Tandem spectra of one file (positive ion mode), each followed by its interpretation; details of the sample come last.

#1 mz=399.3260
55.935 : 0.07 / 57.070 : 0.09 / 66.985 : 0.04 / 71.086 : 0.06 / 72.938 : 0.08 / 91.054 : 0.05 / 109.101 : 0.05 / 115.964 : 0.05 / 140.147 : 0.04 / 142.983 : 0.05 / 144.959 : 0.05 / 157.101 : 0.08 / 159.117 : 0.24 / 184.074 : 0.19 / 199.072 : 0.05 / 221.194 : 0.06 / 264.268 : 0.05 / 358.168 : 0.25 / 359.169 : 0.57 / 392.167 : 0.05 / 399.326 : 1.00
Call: By mass alone: 159.117 C12H15+, 157.101 C12H13+, 109.101 C8H13+, 91.054 C7H7+, 71.086 C5H11+, 57.070 C4H9+. Observed at 7.8 min.

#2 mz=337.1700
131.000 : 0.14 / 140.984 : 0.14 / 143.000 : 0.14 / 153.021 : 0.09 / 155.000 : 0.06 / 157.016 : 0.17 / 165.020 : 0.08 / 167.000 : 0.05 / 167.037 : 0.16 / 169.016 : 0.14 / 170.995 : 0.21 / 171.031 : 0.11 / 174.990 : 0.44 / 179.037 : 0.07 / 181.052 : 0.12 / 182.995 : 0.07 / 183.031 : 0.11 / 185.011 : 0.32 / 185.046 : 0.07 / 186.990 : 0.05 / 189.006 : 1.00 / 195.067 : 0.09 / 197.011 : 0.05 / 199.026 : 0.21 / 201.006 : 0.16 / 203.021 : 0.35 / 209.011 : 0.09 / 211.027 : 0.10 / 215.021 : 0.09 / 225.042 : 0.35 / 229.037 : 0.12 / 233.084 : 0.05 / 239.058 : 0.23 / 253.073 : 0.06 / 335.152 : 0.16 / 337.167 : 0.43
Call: Reads as nickel adduct ion (NiC15H35O2S+). Confidence 0.66. Observed at 7.9 min.

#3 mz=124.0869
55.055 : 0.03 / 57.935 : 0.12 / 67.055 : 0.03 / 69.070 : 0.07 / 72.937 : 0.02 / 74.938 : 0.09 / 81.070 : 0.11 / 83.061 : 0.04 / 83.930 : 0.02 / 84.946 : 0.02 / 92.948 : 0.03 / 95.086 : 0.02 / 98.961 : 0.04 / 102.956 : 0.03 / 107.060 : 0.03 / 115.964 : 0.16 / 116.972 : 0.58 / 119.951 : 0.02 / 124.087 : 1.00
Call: Likely inorganic or metal-containing ion. Confidence 0.80. Observed at 7.9 min.

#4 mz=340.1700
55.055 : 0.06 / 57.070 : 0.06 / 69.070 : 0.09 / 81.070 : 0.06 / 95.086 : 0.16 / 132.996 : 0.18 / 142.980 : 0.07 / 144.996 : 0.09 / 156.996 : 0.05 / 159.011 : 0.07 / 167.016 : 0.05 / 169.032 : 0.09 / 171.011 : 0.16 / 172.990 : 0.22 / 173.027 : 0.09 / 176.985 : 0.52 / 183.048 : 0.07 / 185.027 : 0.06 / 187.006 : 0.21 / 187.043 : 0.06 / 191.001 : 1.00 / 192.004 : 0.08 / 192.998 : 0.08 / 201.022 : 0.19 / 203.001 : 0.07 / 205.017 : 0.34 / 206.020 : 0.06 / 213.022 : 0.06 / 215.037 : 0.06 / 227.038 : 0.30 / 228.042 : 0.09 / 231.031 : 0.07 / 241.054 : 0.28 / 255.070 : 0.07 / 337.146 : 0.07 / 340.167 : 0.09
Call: By mass alone: 95.086 C7H11+, 81.070 C6H9+, 69.070 C5H9+, 57.070 C4H9+, 55.055 C4H7+. Observed at 7.9 min.

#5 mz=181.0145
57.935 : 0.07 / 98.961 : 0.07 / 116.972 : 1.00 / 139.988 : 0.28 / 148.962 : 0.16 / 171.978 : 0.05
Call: Likely inorganic or metal-containing ion. Confidence 0.80. Observed at 7.9 min.

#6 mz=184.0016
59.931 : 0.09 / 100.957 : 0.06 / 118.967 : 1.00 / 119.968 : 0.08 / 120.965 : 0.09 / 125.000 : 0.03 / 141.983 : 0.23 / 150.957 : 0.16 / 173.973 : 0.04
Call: Likely inorganic or metal-containing ion. Confidence 0.80. Observed at 7.9 min.

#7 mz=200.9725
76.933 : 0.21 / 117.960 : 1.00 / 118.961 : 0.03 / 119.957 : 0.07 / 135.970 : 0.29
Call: Likely inorganic or metal-containing ion. Confidence 0.80. Observed at 7.9 min.

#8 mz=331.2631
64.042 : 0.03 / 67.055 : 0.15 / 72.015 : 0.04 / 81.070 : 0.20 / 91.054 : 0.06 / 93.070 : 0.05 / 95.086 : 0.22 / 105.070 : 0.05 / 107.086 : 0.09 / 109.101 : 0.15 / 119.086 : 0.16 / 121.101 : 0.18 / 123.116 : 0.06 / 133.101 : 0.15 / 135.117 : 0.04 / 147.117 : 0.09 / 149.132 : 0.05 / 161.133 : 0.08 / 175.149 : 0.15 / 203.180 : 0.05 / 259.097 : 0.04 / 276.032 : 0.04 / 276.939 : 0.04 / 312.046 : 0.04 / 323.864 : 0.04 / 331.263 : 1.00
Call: Tentatively the lipid FA 22:4;O (C22H36O3, [M+H-H2O]+). Confidence 0.80. Observed at 7.9 min.
Peak formulas, by exact mass: 67.055 C5H7+; 81.070 C6H9+; 91.054 C7H7+; 93.070 C7H9+; 95.086 C7H11+; 105.070 C8H9+; 107.086 C8H11+; 109.101 C8H13+; 119.086 C9H11+; 121.101 C9H13+; 123.116 C9H15+; 133.101 C10H13+; 135.117 C10H15+; 147.117 C11H15+; 149.132 C11H17+; 161.133 C12H17+; 175.149 C13H19+; 203.180 C15H23+; 331.263 C22H35O2+ precursor

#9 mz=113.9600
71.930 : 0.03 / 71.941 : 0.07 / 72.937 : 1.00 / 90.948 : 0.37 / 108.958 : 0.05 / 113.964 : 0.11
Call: Likely inorganic or metal-containing ion. Confidence 0.80. Observed at 8.0 min.

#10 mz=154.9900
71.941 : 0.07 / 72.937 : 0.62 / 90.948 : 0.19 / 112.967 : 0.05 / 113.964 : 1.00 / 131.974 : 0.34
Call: Likely inorganic or metal-containing ion. Confidence 0.80. Observed at 8.0 min.

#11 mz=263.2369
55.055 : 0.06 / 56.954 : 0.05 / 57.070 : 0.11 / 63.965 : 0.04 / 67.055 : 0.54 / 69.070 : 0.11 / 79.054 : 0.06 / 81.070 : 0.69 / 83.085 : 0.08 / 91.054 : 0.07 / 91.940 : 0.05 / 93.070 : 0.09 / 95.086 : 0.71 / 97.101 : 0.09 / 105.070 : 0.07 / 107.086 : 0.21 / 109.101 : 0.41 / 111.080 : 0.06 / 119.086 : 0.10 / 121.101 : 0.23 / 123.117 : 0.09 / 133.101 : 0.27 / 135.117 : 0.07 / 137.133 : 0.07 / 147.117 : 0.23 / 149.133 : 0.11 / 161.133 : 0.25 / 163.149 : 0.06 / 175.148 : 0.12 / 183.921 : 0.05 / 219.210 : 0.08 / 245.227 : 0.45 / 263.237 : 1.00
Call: The ion is C18H31O+. Class: Fatty Acyls. Confidence 1.00. Observed at 8.0 min.
Peak formulas, by exact mass: 55.055 C4H7+; 57.070 C4H9+; 67.055 C5H7+; 69.070 C5H9+; 79.054 C6H7+; 81.070 C6H9+; 83.085 C6H11+; 91.054 C7H7+; 93.070 C7H9+; 95.086 C7H11+; 97.101 C7H13+; 105.070 C8H9+; 107.086 C8H11+; 109.101 C8H13+; 111.080 C7H11O+; 119.086 C9H11+; 121.101 C9H13+; 123.117 C9H15+; 133.101 C10H13+; 135.117 C10H15+; 137.133 C10H17+; 147.117 C11H15+; 149.133 C11H17+; 161.133 C12H17+; 163.149 C12H19+; 175.148 C13H19+ (C5H12O lost); 219.210 C16H27+ (C2H4O lost); 245.227 C18H29+ (H2O lost); 263.237 C18H31O+ precursor

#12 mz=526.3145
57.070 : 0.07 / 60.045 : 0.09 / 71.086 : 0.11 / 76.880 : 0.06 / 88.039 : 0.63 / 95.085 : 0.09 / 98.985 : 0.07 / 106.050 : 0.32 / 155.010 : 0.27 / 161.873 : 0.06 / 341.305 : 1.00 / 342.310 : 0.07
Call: Tentatively the lipid LPS 18:0 (C24H48NO9P, [M+H]+). Confidence 0.67. Observed at 8.0 min.
Peak formulas, by exact mass: 57.070 C4H9+; 60.045 C2H6NO+; 71.086 C5H11+; 88.039 C3H6NO2+; 95.085 C7H11+; 98.985 H4O4P+; 106.050 C3H8NO3+; 155.010 C3H8O5P+; 341.305 C21H41O3+

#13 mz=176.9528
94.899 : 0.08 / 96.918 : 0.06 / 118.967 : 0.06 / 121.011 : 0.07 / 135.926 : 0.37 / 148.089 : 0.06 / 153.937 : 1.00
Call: Likely inorganic or metal-containing ion. Confidence 0.80. Observed at 8.0 min.

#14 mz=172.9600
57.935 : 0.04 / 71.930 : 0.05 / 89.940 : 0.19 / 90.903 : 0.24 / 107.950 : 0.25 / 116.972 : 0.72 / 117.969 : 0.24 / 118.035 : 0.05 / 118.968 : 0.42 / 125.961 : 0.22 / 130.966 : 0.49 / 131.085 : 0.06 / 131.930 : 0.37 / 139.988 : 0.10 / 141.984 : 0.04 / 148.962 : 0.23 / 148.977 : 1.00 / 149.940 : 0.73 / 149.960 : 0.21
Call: Likely inorganic or metal-containing ion. Confidence 0.80. Observed at 8.0 min.

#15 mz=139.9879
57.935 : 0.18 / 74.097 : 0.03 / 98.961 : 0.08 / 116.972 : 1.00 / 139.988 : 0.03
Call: Likely inorganic or metal-containing ion. This scan alone may not settle the call. Confidence 0.78. Observed at 8.1 min.

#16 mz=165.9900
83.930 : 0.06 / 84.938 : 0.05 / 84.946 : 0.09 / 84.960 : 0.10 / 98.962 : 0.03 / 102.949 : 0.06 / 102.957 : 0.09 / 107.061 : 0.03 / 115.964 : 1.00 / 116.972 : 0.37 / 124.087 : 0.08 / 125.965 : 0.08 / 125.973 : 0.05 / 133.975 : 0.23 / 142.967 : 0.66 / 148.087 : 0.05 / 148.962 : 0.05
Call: Likely inorganic or metal-containing ion. Confidence 0.80. Observed at 8.1 min.

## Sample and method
Sample origin: Mus musculus
Acquired on: Q Exactive
Preparation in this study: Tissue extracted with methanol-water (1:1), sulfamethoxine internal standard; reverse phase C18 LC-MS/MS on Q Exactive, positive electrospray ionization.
Sample metadata: method: C18 reverse phase, positive ESI, Q Exactive; material: kidney; extract: methanol-water (1:1); sex: female
Study: ABX 3D Mouse Plates 17-21
Keywords: Antibiotics, mouse models
